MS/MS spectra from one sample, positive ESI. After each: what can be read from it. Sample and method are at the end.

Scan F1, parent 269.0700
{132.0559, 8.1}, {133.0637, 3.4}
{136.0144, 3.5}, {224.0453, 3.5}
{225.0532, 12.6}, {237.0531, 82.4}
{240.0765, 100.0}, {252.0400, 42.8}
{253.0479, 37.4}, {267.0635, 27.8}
Reads as metal adduct ion.

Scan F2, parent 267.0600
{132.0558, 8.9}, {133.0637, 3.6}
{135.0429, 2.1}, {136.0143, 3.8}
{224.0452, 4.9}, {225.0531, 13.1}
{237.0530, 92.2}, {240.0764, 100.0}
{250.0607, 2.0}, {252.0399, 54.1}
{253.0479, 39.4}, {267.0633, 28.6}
Reads as metal adduct ion.

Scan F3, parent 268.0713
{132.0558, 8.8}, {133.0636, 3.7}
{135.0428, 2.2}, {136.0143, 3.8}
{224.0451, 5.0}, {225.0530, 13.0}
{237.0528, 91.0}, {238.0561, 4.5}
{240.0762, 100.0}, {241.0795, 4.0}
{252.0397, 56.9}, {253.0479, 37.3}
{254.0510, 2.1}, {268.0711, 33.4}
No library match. Ranked ion formulas (unconfirmed): C14H10N3O3+ (90% of fragment height). The first would be C14H9N3O3 as [M+H]+. If C14H10N3O3+: peaks explained: 240.0762 C13H10N3O2+, 132.0558 C7H6N3+. Precursor loses CO to 240.0762.

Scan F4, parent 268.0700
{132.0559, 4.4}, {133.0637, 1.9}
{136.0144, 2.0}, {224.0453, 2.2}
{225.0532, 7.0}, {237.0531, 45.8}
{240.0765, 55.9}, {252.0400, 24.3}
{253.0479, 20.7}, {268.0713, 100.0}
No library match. Ranked ion formulas (unconfirmed): C14H10N3O3+ (100% of fragment height). The first would be C14H9N3O3 as [M+H]+. If C14H10N3O3+: fragment formulas: 240.0765 C13H10N3O2+, 132.0559 C7H6N3+. Precursor loses CO to 240.0765.

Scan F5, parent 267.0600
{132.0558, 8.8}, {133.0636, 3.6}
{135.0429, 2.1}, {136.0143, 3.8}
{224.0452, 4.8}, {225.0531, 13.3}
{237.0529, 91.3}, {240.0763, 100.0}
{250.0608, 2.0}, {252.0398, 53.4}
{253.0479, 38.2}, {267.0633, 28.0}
Reads as metal adduct ion.

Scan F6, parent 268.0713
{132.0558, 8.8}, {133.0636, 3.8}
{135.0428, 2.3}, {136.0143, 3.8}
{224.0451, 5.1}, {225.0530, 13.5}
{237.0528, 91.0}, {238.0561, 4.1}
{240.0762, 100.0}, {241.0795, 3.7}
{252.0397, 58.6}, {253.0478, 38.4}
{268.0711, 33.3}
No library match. Ranked ion formulas (unconfirmed): C14H10N3O3+ (90% of fragment height). The first would be C14H9N3O3 as [M+H]+. If C14H10N3O3+: fragment formulas: 240.0762 C13H10N3O2+, 132.0558 C7H6N3+. Precursor loses CO to 240.0762.

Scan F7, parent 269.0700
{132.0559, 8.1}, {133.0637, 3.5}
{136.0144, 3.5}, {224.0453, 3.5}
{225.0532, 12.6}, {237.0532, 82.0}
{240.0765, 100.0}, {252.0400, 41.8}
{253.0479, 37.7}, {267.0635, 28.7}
Reads as metal adduct ion.

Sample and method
Mass spectrometer: LTQ Orbitrap
Material: polyphenol standard compound
Extract: 75% methanol with 0.1% formic acid
Run type: standard
Dataset: MSn study of polyphenol standards
Tags: Reference compounds, Standards, Polyphenols, Flavonoids, MSn fragmentation, Spectral trees
MassIVE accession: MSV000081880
